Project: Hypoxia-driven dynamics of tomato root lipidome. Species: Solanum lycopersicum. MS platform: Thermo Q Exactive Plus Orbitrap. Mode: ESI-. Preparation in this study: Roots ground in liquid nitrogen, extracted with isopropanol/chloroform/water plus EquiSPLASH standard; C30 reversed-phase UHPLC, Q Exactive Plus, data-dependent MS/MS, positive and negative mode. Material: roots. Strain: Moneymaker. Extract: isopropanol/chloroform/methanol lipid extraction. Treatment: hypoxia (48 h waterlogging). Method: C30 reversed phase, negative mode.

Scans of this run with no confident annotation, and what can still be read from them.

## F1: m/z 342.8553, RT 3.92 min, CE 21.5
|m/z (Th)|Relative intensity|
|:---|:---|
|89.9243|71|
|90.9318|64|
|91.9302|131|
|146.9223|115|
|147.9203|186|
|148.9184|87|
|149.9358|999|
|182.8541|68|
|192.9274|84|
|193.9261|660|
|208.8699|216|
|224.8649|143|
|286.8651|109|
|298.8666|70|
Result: Reads as inorganic or metal-containing ion.

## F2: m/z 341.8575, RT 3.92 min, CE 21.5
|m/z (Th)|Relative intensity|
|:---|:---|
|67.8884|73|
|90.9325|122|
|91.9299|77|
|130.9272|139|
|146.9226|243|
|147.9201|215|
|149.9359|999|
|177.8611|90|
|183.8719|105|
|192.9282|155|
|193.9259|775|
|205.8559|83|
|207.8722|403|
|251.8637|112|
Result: Reads as inorganic or metal-containing ion.

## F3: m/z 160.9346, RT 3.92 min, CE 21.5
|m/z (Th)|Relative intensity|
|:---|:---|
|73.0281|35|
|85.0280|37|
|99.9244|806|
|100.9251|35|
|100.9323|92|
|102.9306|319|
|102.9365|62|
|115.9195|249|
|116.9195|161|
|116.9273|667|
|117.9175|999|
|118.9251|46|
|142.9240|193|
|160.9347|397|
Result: Reads as inorganic or metal-containing ion. The spectrum may be mixed.

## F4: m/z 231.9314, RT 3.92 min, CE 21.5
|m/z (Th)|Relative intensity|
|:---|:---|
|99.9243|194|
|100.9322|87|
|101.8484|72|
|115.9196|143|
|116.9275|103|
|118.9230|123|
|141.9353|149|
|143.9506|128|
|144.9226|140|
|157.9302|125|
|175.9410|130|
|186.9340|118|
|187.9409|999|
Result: Reads as inorganic or metal-containing ion.

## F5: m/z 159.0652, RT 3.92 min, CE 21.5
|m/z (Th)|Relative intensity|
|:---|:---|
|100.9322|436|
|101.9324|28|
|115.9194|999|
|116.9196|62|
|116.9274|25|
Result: Reads as inorganic or metal-containing ion. The spectrum may be mixed.

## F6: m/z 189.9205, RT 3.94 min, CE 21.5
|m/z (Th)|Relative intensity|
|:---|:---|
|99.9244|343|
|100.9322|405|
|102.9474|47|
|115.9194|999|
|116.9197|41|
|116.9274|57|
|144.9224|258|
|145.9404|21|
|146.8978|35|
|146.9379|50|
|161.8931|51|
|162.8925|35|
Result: Reads as inorganic or metal-containing ion.

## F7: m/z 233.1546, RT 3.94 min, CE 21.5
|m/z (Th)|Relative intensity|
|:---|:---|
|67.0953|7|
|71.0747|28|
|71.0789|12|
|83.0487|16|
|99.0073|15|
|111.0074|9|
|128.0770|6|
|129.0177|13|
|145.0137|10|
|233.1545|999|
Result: Tentative composition C15H21O2-. Another ion of the same compound would help confirm this.

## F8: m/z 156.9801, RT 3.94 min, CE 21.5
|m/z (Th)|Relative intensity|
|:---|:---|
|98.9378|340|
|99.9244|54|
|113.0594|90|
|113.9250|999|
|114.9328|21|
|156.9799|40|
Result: Reads as inorganic or metal-containing ion.

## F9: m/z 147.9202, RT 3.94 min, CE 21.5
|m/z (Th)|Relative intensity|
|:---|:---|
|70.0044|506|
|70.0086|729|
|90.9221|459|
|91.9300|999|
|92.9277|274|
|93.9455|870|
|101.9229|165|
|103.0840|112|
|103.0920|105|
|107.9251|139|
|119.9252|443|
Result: Reads as inorganic or metal-containing ion.

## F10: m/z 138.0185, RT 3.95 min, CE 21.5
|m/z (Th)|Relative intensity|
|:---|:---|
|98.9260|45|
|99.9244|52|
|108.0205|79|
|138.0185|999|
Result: Reads as inorganic or metal-containing ion. This scan alone may not settle the call.

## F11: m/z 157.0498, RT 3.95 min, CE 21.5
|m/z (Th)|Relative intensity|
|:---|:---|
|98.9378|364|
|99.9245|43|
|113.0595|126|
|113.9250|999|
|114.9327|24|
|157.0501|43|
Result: Reads as inorganic or metal-containing ion. The spectrum may be mixed.

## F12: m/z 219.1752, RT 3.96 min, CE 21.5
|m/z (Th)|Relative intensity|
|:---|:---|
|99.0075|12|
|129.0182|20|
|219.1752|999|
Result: Tentative composition C15H23O-. This scan alone may not settle the call.

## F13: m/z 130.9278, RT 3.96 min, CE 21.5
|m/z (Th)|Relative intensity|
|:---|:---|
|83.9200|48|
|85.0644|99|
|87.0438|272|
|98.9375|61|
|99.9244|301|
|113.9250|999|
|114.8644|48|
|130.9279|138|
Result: Reads as inorganic or metal-containing ion.

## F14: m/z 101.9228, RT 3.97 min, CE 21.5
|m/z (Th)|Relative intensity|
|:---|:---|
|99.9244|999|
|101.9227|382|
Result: Reads as inorganic or metal-containing ion. This scan alone may not settle the call. The spectrum may be mixed.

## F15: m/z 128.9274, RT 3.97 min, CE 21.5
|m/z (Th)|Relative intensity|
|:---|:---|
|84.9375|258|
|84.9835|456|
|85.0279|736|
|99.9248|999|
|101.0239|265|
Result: Reads as inorganic or metal-containing ion. The spectrum may be mixed.

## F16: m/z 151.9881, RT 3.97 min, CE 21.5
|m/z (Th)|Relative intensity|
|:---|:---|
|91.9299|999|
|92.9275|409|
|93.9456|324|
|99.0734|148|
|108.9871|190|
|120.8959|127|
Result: Reads as inorganic or metal-containing ion.

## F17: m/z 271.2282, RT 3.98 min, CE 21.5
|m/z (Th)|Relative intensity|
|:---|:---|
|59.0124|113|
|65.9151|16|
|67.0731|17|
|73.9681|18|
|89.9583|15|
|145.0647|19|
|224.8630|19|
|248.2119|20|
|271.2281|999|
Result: The ion is C16H31O3-. This scan alone may not settle the call.

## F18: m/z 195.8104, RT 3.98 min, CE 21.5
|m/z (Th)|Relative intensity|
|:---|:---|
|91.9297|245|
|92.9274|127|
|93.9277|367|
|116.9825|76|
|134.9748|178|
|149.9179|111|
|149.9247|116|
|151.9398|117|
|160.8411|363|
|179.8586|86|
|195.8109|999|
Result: Reads as inorganic or metal-containing ion.

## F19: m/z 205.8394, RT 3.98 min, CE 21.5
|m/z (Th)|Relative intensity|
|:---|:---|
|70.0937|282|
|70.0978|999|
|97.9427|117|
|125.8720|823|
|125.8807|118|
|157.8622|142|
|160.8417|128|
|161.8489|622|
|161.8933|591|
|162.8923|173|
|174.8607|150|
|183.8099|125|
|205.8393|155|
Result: Reads as inorganic or metal-containing ion. This scan alone may not settle the call.

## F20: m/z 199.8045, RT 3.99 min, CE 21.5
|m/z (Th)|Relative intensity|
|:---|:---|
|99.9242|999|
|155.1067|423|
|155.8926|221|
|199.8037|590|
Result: Reads as inorganic or metal-containing ion. The spectrum may be mixed.

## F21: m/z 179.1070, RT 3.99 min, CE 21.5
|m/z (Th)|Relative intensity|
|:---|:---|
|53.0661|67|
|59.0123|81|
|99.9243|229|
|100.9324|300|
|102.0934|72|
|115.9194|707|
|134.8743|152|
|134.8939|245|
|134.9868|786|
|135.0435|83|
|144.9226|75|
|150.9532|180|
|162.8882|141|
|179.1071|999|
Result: Reads as inorganic or metal-containing ion.

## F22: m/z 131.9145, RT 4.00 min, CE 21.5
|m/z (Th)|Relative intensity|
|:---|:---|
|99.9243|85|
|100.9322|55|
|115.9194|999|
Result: Reads as inorganic or metal-containing ion. This scan alone may not settle the call.

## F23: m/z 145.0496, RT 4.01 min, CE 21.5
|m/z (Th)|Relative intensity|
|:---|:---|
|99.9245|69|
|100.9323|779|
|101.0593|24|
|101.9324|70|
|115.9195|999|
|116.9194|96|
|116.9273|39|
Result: Reads as inorganic or metal-containing ion. The spectrum may be mixed.

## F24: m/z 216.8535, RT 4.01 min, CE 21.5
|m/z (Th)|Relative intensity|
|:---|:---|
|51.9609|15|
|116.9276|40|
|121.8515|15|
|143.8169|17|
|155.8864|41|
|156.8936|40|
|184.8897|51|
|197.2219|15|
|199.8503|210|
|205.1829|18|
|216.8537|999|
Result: Reads as inorganic or metal-containing ion.

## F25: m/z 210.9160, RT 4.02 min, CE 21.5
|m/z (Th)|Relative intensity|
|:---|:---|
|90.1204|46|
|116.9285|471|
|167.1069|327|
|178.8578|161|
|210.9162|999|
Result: Reads as inorganic or metal-containing ion. This scan alone may not settle the call.

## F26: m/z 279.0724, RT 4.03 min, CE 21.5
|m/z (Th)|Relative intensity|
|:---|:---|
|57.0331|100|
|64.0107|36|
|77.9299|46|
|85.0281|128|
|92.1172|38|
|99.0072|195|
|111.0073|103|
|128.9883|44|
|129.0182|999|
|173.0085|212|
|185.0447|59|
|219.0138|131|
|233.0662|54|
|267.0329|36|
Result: The ion is C10H15O9-.

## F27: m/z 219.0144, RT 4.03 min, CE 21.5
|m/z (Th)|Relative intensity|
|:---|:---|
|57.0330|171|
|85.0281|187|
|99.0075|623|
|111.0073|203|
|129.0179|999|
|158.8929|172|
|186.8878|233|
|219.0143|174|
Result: Tentative composition C7H7O8-. The spectrum may be mixed.

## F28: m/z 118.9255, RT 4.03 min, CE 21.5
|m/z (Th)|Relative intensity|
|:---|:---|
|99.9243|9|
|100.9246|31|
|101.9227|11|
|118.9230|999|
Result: Reads as inorganic or metal-containing ion.

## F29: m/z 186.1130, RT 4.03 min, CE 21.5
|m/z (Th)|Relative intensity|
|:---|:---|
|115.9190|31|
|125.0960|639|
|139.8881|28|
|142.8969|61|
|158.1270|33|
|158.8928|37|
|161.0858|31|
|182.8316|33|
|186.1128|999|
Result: The ion is C9H16NO3-. This scan alone may not settle the call.
